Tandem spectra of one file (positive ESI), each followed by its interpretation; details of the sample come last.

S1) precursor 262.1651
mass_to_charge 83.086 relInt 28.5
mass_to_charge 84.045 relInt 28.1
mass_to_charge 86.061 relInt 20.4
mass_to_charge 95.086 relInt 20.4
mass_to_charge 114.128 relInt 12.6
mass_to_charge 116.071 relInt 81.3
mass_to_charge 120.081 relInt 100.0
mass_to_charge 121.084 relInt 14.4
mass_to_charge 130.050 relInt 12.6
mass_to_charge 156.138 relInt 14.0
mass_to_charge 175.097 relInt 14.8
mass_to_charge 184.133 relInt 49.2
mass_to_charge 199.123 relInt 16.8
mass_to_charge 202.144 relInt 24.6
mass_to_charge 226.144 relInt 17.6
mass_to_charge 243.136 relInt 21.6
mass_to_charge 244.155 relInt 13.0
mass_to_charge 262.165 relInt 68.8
Likely formula C12H23NO5 ([M+H]+, ion C12H24NO5+). (p = 0.84). tR 119 s.
Peaks: 262.165 C12H24NO5+ precursor; 244.155 C12H22NO4+ loss of H2O; 226.144 C12H20NO3+ loss of 2 H2O; 202.144 C10H20NO3+ loss of C2H4O2; 184.133 C10H18NO2+ loss of C2H6O3; 175.097 C8H15O4+ loss of C4H9NO; 156.138 C9H18NO+; 130.050 C5H8NO3+; 120.081 C8H10N+; 116.071 C5H10NO2+; 114.128 C7H16N+; 95.086 C7H11+; 86.061 C4H8NO+; 84.045 C4H6NO+; 83.086 C6H11+
Ranked candidates for C12H23NO5 [M+H]+: CCCCCC(O)CC(=O)NC(C(=O)O)C(C)O (in silico), p=11%; CCCCCCC(O)NC(CCC(=O)O)C(=O)O (in silico), p=3%; not listed, p=86%

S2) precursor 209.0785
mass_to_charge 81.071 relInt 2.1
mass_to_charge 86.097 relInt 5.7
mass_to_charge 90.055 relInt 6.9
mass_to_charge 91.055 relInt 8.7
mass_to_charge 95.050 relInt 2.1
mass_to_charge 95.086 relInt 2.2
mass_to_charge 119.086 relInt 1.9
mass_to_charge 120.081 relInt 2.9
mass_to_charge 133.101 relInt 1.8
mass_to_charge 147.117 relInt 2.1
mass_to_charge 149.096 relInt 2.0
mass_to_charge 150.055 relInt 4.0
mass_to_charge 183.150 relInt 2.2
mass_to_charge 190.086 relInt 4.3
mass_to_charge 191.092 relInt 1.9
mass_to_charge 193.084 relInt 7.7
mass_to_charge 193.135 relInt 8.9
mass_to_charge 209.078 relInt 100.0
Low-mass fragments fit 95.086 C7H11+, 95.050 C6H7O+, 90.055 C3H8NO2+, 81.071 C6H9+. tR 124 s.

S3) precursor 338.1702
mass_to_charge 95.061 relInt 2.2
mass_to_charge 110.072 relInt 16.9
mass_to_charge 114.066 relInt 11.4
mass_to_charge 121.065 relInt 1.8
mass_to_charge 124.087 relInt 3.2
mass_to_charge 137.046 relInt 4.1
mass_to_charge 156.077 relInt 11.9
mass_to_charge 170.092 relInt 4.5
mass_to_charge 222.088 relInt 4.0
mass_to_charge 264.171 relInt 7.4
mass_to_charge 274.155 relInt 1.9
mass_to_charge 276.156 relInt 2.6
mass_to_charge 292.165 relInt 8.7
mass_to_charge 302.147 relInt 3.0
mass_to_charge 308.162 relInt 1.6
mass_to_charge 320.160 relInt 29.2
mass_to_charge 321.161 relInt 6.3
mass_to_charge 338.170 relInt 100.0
Mass differences fit H2O to 320.160, CH2O2 to 292.165, C2H2O3 to 264.171. Low-mass fragments fit 170.092 C7H12N3O2+, 156.077 C6H10N3O2+, 137.046 C5H5N4O+, 124.087 C6H10N3+, 121.065 C8H9O+, 114.066 C4H8N3O+, 110.072 C5H8N3+, 95.061 C5H7N2+. Tentative formulas, best first: C16H24N3O5+ (71% of fragment height). tR 115 s.

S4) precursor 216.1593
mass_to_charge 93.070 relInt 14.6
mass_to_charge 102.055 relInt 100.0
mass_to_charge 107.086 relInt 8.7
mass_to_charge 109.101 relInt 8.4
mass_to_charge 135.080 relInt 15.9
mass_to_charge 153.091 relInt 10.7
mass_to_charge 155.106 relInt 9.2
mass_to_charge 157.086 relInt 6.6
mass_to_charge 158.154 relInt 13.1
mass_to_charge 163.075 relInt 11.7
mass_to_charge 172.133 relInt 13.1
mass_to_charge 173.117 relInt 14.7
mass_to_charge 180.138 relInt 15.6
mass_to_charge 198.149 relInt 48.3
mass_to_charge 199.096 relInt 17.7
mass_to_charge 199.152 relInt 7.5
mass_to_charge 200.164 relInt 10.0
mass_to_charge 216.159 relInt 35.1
The ion is C11H22NO3+. This scan alone may not settle the call. (p = 0.92). tR 113 s.
Peaks: 216.159 C11H22NO3+ precursor; 198.149 C11H20NO2+ loss of H2O; 180.138 C11H18NO+ loss of 2 H2O; 173.117 C9H17O3+ loss of C2H5N; 172.133 C9H18NO2+ loss of C2H4O; 158.154 C9H20NO+ loss of C2H2O2; 157.086 C8H13O3+ loss of C3H9N; 155.106 C9H15O2+ loss of C2H7NO; 153.091 C9H13O2+ loss of C2H9NO; 135.080 C9H11O+ loss of C2H11NO2; 109.101 C8H13+; 107.086 C8H11+; 102.055 C4H8NO2+; 93.070 C7H9+

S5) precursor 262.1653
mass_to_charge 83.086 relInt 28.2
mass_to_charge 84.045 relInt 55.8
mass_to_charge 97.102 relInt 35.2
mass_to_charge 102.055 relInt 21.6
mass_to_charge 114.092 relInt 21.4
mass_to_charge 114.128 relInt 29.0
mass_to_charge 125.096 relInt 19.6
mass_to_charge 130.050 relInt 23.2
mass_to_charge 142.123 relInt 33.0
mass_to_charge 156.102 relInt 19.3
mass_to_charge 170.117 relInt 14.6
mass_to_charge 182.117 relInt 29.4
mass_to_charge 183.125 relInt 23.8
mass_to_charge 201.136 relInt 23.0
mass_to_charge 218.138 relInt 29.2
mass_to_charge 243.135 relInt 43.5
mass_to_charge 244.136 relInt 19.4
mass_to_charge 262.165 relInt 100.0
Ion formula probably C12H24NO5+. This scan alone may not settle the call. (p = 0.81). tR 124 s.
Peaks: 262.165 C12H24NO5+ precursor; 218.138 C10H20NO4+ loss of C2H4O; 182.117 C10H16NO2+ loss of C2H8O3; 170.117 C9H16NO2+ loss of C3H8O3; 156.102 C8H14NO2+; 142.123 C8H16NO+; 130.050 C5H8NO3+; 114.128 C7H16N+; 114.092 C6H12NO+; 102.055 C4H8NO2+; 97.102 C7H13+; 84.045 C4H6NO+; 83.086 C6H11+

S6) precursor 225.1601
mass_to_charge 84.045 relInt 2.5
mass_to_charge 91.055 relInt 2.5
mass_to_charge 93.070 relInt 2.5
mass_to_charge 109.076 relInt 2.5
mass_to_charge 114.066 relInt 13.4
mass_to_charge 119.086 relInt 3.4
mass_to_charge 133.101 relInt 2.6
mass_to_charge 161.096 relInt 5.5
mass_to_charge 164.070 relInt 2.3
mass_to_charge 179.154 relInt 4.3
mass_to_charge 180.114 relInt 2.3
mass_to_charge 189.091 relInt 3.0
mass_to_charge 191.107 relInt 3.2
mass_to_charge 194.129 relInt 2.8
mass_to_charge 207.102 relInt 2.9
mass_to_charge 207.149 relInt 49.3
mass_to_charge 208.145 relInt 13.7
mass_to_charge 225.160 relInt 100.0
Likely formula C12H20N2O2 ([M+H]+, ion C12H21N2O2+). This scan alone may not settle the call. (p = 0.90). tR 116 s.
Peaks: 225.160 C12H21N2O2+ precursor; 207.149 C12H19N2O+ loss of H2O; 179.154 C11H19N2+ loss of CH2O2; 161.096 C11H13O+ loss of CH8N2O; 119.086 C9H11+; 109.076 C6H9N2+; 93.070 C7H9+; 91.055 C7H7+; 84.045 C4H6NO+
Ranked candidates for C12H20N2O2 [M+H]+: 8-(1-methylimidazol-2-yl)octanoic acid, Cn1ccnc1CCCCCCCC(=O)O, p=14%; not listed, p=86%

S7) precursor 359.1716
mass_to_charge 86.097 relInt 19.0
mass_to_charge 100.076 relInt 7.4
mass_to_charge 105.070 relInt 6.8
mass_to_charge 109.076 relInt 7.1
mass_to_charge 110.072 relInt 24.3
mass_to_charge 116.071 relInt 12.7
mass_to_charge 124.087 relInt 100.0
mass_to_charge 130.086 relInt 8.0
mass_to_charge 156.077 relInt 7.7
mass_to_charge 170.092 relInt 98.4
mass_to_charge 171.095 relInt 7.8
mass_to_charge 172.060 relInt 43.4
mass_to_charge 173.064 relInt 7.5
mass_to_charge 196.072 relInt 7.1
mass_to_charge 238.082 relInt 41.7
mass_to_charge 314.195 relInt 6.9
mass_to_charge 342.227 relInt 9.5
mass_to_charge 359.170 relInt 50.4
Tentative formulas, best first: C18H23N4O4+ (86% of fragment height). Top candidate: [M+H]+ of C18H22N4O4. Assuming C18H23N4O4+: fragments: 238.082 C10H12N3O4+, 196.072 C8H10N3O3+, 172.060 C7H10NO4+, 170.092 C7H12N3O2+, 156.077 C6H10N3O2+, 130.086 C6H12NO2+, 124.087 C6H10N3+, 116.071 C5H10NO2+, 110.072 C5H8N3+, 109.076 C6H9N2+, 105.070 C8H9+, 100.076 C5H10NO+, 86.097 C5H12N+. tR 122 s.

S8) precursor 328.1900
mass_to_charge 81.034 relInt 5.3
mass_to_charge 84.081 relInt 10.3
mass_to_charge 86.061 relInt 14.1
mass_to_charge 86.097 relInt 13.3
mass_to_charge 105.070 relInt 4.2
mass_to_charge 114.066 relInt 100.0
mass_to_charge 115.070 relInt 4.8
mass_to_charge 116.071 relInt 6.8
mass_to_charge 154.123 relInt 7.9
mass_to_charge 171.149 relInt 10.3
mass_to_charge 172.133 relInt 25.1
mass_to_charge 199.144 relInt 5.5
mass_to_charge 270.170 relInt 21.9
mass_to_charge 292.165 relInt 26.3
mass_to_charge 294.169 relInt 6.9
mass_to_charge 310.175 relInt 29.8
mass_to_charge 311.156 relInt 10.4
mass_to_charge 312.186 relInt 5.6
Low-mass fragments fit 116.071 C5H10NO2+, 114.066 C4H8N3O+, 86.097 C5H12N+, 86.061 C4H8NO+, 84.081 C5H10N+, 81.034 C5H5O+. Tentative formulas, best first: C14H27N5O2P+ (58% of fragment height). tR 122 s.

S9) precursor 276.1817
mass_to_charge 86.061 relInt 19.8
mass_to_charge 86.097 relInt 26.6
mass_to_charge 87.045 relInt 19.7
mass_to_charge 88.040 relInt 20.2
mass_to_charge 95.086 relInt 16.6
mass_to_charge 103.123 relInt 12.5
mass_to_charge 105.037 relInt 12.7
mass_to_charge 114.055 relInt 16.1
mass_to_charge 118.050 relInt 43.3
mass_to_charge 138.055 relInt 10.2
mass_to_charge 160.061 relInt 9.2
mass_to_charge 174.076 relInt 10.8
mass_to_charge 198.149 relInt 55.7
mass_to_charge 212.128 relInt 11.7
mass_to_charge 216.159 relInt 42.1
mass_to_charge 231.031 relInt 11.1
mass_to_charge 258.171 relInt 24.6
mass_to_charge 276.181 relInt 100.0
Likely formula C13H25NO5 ([M+H]+, ion C13H26NO5+). This scan alone may not settle the call. (p = 0.72). tR 123 s.
Peaks: 276.181 C13H26NO5+ precursor; 258.171 C13H24NO4+ loss of H2O; 216.159 C11H22NO3+ loss of C2H4O2; 212.128 C11H18NO3+ loss of C2H8O2; 198.149 C11H20NO2+ loss of C2H6O3; 174.076 C7H12NO4+; 160.061 C6H10NO4+; 138.055 C7H8NO2+; 118.050 C4H8NO3+; 114.055 C5H8NO2+; 95.086 C7H11+; 88.040 C3H6NO2+; 87.045 C4H7O2+; 86.097 C5H12N+; 86.061 C4H8NO+

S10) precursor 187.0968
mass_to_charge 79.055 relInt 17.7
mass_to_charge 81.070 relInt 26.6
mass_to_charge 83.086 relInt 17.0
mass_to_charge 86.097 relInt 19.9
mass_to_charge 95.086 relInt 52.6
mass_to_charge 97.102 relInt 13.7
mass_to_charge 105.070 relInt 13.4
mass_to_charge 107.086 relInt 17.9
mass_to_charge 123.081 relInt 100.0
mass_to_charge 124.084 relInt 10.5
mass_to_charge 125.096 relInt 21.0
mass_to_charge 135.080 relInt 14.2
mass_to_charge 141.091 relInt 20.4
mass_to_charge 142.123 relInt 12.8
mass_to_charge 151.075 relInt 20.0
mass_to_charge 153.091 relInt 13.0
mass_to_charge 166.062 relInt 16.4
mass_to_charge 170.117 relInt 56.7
Mass differences fit 2 H2O to 151.075, CH2O2 to 141.091, CH2O2 + H2O to 123.081. Low-mass fragments fit 135.080 C9H11O+, 123.081 C8H11O+, 107.086 C8H11+, 97.102 C7H13+, 95.086 C7H11+, 83.086 C6H11+, 81.070 C6H9+, 79.055 C6H7+. tR 125 s.

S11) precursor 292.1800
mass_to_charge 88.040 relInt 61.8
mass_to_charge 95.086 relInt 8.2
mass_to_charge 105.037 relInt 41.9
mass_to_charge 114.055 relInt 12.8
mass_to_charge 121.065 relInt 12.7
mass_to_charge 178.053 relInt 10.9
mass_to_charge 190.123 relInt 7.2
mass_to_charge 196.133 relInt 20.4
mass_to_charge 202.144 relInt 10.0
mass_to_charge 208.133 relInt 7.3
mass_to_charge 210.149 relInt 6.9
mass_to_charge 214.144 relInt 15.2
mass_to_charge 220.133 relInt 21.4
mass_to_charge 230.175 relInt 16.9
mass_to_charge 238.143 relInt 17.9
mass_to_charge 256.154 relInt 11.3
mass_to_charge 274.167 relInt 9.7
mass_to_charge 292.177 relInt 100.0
Low-mass fragments fit 114.055 C5H8NO2+, 95.086 C7H11+, 88.040 C3H6NO2+. tR 108 s.

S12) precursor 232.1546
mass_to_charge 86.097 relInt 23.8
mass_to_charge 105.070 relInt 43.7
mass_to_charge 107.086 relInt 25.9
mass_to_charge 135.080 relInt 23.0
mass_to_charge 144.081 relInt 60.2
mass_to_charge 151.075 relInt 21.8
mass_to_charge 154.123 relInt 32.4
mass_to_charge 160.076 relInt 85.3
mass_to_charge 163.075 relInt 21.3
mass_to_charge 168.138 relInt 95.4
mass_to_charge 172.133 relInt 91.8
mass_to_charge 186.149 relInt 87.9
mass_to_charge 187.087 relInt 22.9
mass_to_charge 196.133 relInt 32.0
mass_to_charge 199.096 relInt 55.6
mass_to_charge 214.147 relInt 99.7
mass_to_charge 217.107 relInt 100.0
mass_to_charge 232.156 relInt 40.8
Ion formula probably C11H22NO4+. (p = 0.85). tR 115 s.
Peaks: 232.156 C11H22NO4+ precursor; 196.133 C11H18NO2+ loss of 2 H2O; 186.149 C10H20NO2+ loss of CH2O2; 172.133 C9H18NO2+ loss of C2H4O2; 168.138 C10H18NO+ loss of CH2O2 + H2O; 154.123 C9H16NO+ loss of C2H6O3; 151.075 C9H11O2+ loss of C2H11NO2; 144.081 C10H10N+ loss of CH12O4; 135.080 C9H11O+ loss of C2H11NO3; 107.086 C8H11+; 105.070 C8H9+; 86.097 C5H12N+

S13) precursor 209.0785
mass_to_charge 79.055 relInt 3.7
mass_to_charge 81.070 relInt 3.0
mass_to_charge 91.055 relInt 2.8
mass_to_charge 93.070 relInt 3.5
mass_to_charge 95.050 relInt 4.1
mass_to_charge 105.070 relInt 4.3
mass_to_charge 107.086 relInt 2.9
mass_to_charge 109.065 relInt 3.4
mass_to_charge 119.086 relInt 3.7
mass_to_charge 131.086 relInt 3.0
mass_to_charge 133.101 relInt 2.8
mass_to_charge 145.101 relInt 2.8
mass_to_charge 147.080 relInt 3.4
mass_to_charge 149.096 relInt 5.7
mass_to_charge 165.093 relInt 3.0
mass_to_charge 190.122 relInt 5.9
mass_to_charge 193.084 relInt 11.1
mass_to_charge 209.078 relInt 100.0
Likely formula C9H14O4 ([M+Na]+, ion C9H14NaO4+). tR 118 s.

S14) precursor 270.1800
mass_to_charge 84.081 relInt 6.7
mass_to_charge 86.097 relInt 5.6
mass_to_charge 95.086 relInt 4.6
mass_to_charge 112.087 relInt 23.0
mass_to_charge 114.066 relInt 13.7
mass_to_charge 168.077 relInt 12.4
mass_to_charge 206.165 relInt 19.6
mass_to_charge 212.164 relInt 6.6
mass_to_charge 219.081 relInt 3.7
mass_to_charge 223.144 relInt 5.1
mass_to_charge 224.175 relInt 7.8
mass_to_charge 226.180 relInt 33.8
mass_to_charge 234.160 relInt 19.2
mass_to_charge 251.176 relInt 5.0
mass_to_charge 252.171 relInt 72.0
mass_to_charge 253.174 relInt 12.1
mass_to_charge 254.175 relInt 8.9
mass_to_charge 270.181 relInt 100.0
Ion formula probably C13H24N3O3+. This scan alone may not settle the call. (p = 0.52). tR 120 s.
Peaks: 270.181 C13H24N3O3+ precursor; 252.171 C13H22N3O2+ loss of H2O; 234.160 C13H20N3O+ loss of 2 H2O; 224.175 C12H22N3O+ loss of CH2O2; 223.144 C12H19N2O2+ loss of CH5NO; 212.164 C12H22NO2+ loss of CH2N2O; 206.165 C12H20N3+ loss of CH2O2 + H2O; 168.077 C7H10N3O2+; 114.066 C4H8N3O+; 112.087 C5H10N3+; 95.086 C7H11+; 86.097 C5H12N+; 84.081 C5H10N+

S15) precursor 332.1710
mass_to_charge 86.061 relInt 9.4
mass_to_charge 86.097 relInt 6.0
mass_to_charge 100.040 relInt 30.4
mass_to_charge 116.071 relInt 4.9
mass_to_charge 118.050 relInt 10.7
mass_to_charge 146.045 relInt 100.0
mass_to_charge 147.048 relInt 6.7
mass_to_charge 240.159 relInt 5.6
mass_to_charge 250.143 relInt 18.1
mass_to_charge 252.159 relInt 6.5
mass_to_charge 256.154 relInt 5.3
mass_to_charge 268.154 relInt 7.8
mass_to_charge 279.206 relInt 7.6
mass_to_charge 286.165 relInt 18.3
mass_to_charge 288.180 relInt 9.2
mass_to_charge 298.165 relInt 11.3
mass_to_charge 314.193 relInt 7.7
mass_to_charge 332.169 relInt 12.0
Likely formula C15H25NO7 ([M+H]+, ion C15H26NO7+). (p = 0.76). tR 118 s.
Peaks: 332.169 C15H26NO7+ precursor; 288.180 C14H26NO5+ loss of CO2; 286.165 C14H24NO5+ loss of CH2O2; 268.154 C14H22NO4+ loss of CH2O2 + H2O; 256.154 C13H22NO4+ loss of C2H4O3; 252.159 C14H22NO3+ loss of CH4O4; 250.143 C14H20NO3+ loss of CH6O4; 146.045 C5H8NO4+; 118.050 C4H8NO3+; 116.071 C5H10NO2+; 100.040 C4H6NO2+; 86.097 C5H12N+; 86.061 C4H8NO+

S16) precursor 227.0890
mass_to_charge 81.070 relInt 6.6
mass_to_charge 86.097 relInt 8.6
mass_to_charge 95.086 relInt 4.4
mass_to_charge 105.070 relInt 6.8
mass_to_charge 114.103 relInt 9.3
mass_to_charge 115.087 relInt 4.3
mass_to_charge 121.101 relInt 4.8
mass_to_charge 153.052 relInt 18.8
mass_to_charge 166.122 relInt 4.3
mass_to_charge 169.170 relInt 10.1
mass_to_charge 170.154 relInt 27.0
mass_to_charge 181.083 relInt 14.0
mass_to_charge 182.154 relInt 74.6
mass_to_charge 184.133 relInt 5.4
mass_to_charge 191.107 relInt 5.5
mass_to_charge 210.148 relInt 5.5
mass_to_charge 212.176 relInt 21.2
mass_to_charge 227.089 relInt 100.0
Mass differences fit CH2O2 to 181.083. Low-mass fragments fit 115.087 C5H11N2O+, 114.103 C5H12N3+, 95.086 C7H11+, 81.070 C6H9+. tR 123 s.

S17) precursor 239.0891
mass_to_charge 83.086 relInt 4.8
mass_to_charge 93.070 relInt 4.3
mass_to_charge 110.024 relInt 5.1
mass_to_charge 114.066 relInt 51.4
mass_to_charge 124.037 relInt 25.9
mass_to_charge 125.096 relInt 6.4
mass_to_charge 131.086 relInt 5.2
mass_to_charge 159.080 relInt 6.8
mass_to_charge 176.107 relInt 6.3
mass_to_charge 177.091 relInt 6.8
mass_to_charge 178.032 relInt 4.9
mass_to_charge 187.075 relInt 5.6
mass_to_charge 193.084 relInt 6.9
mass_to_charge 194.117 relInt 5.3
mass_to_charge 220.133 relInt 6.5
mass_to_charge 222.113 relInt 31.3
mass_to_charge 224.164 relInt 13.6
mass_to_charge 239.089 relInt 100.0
Ion formula probably C10H16NaO5+. This ion alone may not settle the call. tR 118 s.

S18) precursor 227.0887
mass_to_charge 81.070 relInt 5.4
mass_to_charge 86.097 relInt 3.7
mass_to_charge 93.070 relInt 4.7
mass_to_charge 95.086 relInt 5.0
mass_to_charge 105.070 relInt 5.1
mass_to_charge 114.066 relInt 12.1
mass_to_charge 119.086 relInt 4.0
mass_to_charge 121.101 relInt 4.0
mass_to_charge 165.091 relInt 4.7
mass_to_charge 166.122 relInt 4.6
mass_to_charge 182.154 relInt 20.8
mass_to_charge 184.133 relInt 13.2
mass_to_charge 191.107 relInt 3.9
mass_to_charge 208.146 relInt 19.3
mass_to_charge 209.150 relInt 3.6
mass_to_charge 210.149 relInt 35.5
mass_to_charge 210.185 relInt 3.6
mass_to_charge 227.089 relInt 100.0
Low-mass fragments fit 95.086 C7H11+, 81.070 C6H9+. tR 107 s.

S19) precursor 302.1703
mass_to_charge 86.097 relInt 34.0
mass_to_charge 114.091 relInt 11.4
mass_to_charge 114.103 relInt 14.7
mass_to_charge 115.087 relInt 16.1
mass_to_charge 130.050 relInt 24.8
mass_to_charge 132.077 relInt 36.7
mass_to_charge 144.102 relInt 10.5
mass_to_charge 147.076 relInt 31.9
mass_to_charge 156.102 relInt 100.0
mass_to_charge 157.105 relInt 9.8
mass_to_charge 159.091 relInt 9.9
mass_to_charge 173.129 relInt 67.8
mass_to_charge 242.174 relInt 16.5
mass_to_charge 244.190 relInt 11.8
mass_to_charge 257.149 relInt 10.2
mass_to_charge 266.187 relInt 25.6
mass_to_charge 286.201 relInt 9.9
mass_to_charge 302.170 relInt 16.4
Ion formula probably C13H24N3O5+. (p = 0.59). tR 125 s.
Peaks: 302.170 C13H24N3O5+ precursor; 257.149 C12H21N2O4+ loss of CH3NO; 173.129 C8H17N2O2+; 159.091 C10H11N2+; 156.102 C8H14NO2+; 147.076 C5H11N2O3+; 144.102 C7H14NO2+; 132.077 C4H10N3O2+; 130.050 C5H8NO3+; 115.087 C5H11N2O+; 114.103 C5H12N3+; 114.091 C6H12NO+; 86.097 C5H12N+

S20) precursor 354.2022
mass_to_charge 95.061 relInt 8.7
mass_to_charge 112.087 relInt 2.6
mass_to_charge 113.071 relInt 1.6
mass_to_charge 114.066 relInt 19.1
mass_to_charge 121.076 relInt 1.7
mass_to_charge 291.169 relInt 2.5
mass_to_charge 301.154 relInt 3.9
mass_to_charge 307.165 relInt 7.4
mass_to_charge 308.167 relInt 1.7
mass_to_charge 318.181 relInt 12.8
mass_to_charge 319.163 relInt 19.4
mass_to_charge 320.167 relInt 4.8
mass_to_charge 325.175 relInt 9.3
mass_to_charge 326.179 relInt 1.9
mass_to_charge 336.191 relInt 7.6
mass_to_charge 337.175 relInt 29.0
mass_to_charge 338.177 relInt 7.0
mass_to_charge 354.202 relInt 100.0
The ion is C17H28N3O5+. (p = 0.92). tR 105 s.
Peaks: 354.202 C17H28N3O5+ precursor; 336.191 C17H26N3O4+ loss of H2O; 325.175 C16H25N2O5+ loss of CH3N; 318.181 C17H24N3O3+ loss of 2 H2O; 307.165 C16H23N2O4+ loss of CH5NO; 121.076 C7H9N2+; 114.066 C4H8N3O+; 113.071 C5H9N2O+; 112.087 C5H10N3+; 95.061 C5H7N2+

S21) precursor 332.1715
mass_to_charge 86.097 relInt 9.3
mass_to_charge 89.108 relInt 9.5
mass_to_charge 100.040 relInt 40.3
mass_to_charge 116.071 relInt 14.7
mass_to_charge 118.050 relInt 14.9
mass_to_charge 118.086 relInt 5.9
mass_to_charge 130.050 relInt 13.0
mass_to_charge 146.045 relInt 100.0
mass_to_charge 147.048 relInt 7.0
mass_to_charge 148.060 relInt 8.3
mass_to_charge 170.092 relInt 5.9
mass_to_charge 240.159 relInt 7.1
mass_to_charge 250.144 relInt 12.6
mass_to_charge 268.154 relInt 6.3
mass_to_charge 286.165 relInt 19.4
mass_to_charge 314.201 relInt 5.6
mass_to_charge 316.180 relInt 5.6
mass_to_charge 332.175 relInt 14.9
Likely formula C15H25NO7 ([M+H]+, ion C15H26NO7+). (p = 0.76). tR 113 s.
Peaks: 286.165 C14H24NO5+ loss of CH2O2; 268.154 C14H22NO4+ loss of CH2O2 + H2O; 250.144 C14H20NO3+ loss of CH6O4; 240.159 C13H22NO3+ loss of C2H4O4; 148.060 C5H10NO4+; 146.045 C5H8NO4+; 130.050 C5H8NO3+; 118.086 C5H12NO2+; 118.050 C4H8NO3+; 116.071 C5H10NO2+; 100.040 C4H6NO2+; 86.097 C5H12N+

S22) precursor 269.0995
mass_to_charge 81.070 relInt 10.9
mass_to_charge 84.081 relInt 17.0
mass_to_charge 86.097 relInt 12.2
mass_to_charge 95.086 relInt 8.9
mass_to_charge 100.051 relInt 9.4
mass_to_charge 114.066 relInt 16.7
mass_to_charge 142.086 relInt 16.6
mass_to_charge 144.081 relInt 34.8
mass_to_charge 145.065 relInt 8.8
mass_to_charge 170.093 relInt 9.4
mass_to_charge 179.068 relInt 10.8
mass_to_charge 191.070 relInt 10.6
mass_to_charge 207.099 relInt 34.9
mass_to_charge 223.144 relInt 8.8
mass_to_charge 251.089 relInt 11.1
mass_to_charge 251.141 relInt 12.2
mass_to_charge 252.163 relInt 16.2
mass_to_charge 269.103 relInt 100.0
Mass differences fit H2O to 251.089. Low-mass fragments fit 170.093 C7H12N3O2+, 144.081 C10H10N+, 114.066 C4H8N3O+, 95.086 C7H11+, 86.097 C5H12N+, 84.081 C5H10N+, 81.070 C6H9+. tR 105 s.

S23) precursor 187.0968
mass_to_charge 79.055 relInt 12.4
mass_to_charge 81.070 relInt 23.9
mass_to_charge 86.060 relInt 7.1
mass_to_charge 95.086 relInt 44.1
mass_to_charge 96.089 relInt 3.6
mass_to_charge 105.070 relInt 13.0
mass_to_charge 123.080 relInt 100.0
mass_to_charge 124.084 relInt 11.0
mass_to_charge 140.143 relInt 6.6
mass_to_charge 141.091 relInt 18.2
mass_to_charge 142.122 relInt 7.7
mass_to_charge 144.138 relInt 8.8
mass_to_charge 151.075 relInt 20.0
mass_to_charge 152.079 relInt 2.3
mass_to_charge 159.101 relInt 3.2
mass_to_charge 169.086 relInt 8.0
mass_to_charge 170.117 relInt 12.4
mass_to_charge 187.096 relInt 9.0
Likely formula C9H14O4 ([M+H]+, ion C9H15O4+). (p = 0.88). tR 119 s.
Peaks: 187.096 C9H15O4+ precursor; 169.086 C9H13O3+ loss of H2O; 151.075 C9H11O2+ loss of 2 H2O; 141.091 C8H13O2+ loss of CH2O2; 123.080 C8H11O+ loss of CH2O2 + H2O; 105.070 C8H9+ loss of CH6O4; 95.086 C7H11+ loss of C2H4O4; 81.070 C6H9+; 79.055 C6H7+

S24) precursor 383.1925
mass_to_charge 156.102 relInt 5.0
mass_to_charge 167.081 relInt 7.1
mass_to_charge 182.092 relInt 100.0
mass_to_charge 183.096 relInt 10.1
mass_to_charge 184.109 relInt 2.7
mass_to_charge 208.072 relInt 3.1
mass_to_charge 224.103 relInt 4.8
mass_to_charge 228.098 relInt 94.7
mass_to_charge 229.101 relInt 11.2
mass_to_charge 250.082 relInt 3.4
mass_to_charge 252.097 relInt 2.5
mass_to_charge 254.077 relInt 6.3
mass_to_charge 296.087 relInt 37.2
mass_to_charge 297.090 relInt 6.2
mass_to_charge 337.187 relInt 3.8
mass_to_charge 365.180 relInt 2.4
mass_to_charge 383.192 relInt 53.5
Likely formula C17H26N4O6 ([M+H]+, ion C17H27N4O6+). (p = 0.76). tR 112 s.
Peaks: 383.192 C17H27N4O6+ precursor; 296.087 C12H14N3O6+ loss of C5H13N; 254.077 C10H12N3O5+; 228.098 C9H14N3O4+; 224.103 C10H14N3O3+; 182.092 C8H12N3O2+; 167.081 C8H11N2O2+; 156.102 C8H14NO2+

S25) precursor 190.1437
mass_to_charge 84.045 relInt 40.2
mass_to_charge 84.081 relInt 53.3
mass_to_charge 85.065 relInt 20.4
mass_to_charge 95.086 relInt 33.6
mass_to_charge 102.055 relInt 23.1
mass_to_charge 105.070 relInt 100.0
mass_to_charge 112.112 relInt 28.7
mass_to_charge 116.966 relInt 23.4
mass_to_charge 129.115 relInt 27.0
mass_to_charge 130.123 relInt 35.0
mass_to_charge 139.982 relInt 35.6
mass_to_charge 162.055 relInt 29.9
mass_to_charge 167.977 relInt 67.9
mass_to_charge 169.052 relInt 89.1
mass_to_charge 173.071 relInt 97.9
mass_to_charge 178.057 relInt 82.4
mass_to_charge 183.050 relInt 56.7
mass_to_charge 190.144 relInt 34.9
The ion is C9H20NO3+. tR 112 s.

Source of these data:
Species named by the depositors: Homo sapiens
Instrument: Q Exactive
Preparation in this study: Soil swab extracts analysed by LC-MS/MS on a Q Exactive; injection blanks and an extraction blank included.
Study design: Soil collected beneath the left hip of two human corpses in a forensic decomposition study was sampled at multiple time points after placement. The design follows soil metabolite changes over days of decomposition, including before and after rupture.
Setting: pine forest
Health: post rupture
Treatment: corpse decomposition
Time: 18 days since placement
Material: soil beneath corpse left hip
Study: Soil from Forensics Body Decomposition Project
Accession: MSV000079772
